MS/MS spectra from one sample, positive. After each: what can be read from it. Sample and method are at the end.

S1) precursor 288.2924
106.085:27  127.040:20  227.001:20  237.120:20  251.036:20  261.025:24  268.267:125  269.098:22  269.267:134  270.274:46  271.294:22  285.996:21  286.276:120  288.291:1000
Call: Composition C17H38NO2+; not identified further. This scan alone may not settle the call. RT = 3.3 min

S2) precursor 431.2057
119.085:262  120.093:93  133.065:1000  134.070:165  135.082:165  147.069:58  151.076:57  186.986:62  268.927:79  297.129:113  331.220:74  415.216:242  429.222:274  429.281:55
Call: Ion formula probably C24H31O7+. This scan alone may not settle the call. RT = 3.3 min.
Peak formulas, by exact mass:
297.129 = C22H17O+ loss of C2H14O6
151.076 = C9H11O2+
135.082 = C9H11O+
133.065 = C9H9O+
119.085 = C9H11+

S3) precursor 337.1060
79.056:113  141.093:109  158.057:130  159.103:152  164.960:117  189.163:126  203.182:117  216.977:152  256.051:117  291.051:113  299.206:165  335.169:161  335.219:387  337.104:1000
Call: Fragments with one fitting formula: 141.093 C8H13O2+, 79.056 C6H7+. RT = 3.3 min

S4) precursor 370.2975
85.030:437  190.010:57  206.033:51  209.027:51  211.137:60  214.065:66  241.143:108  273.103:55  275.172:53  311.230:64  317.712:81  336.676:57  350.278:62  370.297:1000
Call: Ion formula probably C21H40NO4+. RT = 3.3 min

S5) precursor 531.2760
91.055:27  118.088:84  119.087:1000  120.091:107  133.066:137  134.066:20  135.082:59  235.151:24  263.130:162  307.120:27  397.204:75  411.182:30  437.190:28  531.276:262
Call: Fragments with one fitting formula: 135.082 C9H11O+, 119.087 C9H11+, 118.088 C5H12NO2+. RT = 3.4 min

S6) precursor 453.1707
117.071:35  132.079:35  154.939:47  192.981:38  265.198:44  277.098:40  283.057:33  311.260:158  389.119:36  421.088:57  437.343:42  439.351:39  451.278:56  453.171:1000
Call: Fragments with one fitting formula: 117.071 C9H9+. RT = 3.4 min

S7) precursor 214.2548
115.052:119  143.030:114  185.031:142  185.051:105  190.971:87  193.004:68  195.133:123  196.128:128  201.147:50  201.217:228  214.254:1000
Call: Ion formula probably C14H32N+. This scan alone may not settle the call. RT = 3.4 min

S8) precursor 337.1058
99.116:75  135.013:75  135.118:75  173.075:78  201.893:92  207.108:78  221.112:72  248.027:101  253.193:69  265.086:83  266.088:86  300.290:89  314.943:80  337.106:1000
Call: Composition C18H18NaO5+; not identified further. Another ion of the same compound would help confirm this. RT = 3.5 min

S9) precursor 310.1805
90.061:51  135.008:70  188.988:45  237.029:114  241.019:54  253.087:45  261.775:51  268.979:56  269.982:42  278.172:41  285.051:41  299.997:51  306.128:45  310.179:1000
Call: Ion formula probably C18H25NNaO2+. Another ion of the same compound would help confirm this. RT = 3.5 min

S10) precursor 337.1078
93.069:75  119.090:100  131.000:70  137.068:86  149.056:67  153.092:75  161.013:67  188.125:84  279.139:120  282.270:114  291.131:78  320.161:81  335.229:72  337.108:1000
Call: Ion formula probably C18H18NaO5+. Another ion of the same compound would help confirm this. RT = 3.5 min

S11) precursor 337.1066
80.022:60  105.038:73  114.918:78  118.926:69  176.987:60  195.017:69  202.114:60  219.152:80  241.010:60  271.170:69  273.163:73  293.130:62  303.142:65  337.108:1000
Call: Composition C18H18NaO5+; not identified further. Another ion of the same compound would help confirm this. RT = 3.5 min

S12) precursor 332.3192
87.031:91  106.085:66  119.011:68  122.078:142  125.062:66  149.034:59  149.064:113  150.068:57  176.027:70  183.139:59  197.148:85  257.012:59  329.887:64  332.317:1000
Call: Ion formula probably C19H42NO3+. This scan alone may not settle the call. RT = 3.5 min

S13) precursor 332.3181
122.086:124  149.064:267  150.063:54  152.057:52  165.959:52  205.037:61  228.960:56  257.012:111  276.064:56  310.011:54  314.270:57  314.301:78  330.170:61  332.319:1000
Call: Ion formula probably C19H42NO3+. This scan alone may not settle the call. RT = 3.5 min

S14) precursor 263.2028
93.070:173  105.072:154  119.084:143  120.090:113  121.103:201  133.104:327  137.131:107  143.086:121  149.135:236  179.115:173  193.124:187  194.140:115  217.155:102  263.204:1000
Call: Composition C17H27O2+; not identified further. RT = 3.5 min

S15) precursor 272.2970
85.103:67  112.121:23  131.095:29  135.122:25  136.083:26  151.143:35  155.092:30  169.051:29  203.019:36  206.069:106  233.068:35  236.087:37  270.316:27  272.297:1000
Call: Ion formula probably C17H38NO+. This scan alone may not settle the call. RT = 3.6 min

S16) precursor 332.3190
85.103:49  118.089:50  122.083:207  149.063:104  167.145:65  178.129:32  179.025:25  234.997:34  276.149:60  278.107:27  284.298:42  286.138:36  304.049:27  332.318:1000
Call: Ion formula probably C19H42NO3+. This scan alone may not settle the call. RT = 3.6 min

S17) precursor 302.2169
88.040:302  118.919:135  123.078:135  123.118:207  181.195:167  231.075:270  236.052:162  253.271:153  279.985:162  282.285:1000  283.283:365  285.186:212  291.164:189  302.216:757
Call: Ion formula probably C16H32NO2S+. This scan alone may not settle the call. Some main peaks are unassigned, so the spectrum may be mixed. RT = 3.6 min

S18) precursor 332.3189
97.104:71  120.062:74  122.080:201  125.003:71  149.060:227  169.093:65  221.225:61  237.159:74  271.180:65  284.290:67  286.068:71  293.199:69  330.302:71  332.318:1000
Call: Ion formula probably C19H42NO3+. This scan alone may not settle the call. RT = 3.7 min

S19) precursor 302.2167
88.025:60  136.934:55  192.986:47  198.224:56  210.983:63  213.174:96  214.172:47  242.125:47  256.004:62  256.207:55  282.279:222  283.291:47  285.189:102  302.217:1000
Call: Ion formula probably C16H32NO2S+. This scan alone may not settle the call. RT = 3.7 min

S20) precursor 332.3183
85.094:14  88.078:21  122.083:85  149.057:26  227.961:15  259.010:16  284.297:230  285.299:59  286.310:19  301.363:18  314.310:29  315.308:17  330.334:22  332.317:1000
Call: Ion formula probably C19H42NO3+. RT = 3.7 min.
Peak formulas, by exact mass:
332.317 = C19H42NO3+ precursor
314.310 = C19H40NO2+ loss of H2O
284.297 = C18H38NO+ loss of CH4O2
122.083 = C4H12NO3+

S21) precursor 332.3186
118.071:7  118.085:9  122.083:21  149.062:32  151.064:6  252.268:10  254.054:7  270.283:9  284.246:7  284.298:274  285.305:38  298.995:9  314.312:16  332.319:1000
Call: C19H42NO3+; most likely C19H41NO3 as [M+H]+. No structure assigned. RT = 3.7 min.
Peak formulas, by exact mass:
332.319 = C19H42NO3+ precursor
284.298 = C18H38NO+ loss of CH4O2
122.083 = C4H12NO3+
Chance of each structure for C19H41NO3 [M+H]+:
20% CCCCCCCCCCCCCCC[N+]([O-])(CCO)CCO (in silico)
80% something else

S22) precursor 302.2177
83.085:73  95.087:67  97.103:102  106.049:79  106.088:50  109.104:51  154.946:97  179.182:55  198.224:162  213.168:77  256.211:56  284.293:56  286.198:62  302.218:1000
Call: Ion formula probably C16H32NO2S+. This scan alone may not settle the call. RT = 3.7 min

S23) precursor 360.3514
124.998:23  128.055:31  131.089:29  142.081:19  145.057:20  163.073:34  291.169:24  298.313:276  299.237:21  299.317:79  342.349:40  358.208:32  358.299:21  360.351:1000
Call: Ion formula probably C21H46NO3+. This scan alone may not settle the call. RT = 3.7 min.
Peak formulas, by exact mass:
360.351 = C21H46NO3+ precursor
298.313 = C19H40NO+ loss of C2H6O2

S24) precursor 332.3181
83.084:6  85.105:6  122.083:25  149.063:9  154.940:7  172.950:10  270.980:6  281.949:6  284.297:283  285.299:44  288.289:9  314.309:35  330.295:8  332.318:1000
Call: Composition C19H42NO3+; not identified further. This scan alone may not settle the call. RT = 3.7 min.
Peak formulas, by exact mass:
332.318 = C19H42NO3+ precursor
314.309 = C19H40NO2+ loss of H2O
284.297 = C18H38NO+ loss of CH4O2

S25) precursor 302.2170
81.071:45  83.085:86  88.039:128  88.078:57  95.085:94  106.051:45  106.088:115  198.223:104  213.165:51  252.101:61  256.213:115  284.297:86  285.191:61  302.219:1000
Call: Ion formula probably C16H32NO2S+. This scan alone may not settle the call. RT = 3.8 min

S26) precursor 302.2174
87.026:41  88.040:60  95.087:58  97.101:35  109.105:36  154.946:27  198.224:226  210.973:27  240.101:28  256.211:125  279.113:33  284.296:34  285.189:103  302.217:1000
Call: C16H32NO2S+; most likely C16H31NO2S as [M+H]+. No structure assigned. This scan alone may not settle the call. RT = 3.8 min.
Peak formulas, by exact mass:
302.217 = C16H32NO2S+ precursor
285.189 = C16H29O2S+ loss of NH3
256.211 = C15H30NS+ loss of CH2O2
198.224 = C13H28N+ loss of C3H4O2S
97.101 = C7H13+
95.087 = C7H11+
88.040 = C3H6NO2+
87.026 = C4H7S+
Chance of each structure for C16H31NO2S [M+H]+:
39% 2-dodecyl-1,3-thiazolidine-4-carboxylic acid, CCCCCCCCCCCCC1NC(C(=O)O)CS1
61% something else

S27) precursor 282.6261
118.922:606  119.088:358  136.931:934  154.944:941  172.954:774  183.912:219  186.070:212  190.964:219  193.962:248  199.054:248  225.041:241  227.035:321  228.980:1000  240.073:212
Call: Reads as inorganic or metal-containing ion. This scan alone may not settle the call. RT = 3.8 min

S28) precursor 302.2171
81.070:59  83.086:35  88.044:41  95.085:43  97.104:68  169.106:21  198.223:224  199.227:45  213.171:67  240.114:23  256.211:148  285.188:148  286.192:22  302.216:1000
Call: Ion formula probably C16H32NO2S+. This scan alone may not settle the call. RT = 3.8 min.
Peak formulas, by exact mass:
302.216 = C16H32NO2S+ precursor
256.211 = C15H30NS+ loss of CH2O2
198.223 = C13H28N+ loss of C3H4O2S
169.106 = C10H17S+ loss of C6H15NO2
95.085 = C7H11+
83.086 = C6H11+
81.070 = C6H9+
Chance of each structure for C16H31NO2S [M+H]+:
12% 2-dodecyl-1,3-thiazolidine-4-carboxylic acid, CCCCCCCCCCCCC1NC(C(=O)O)CS1
88% something else

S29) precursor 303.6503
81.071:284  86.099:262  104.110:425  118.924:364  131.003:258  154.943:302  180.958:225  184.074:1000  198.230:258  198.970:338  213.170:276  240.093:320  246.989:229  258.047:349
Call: Fragments with one fitting formula: 81.071 C6H9+. RT = 3.8 min

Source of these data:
Organism or sample type: Mus musculus
MS platform: maXis
Run details: treatment: poly I:C, Streptococcus; material: brain
Dataset: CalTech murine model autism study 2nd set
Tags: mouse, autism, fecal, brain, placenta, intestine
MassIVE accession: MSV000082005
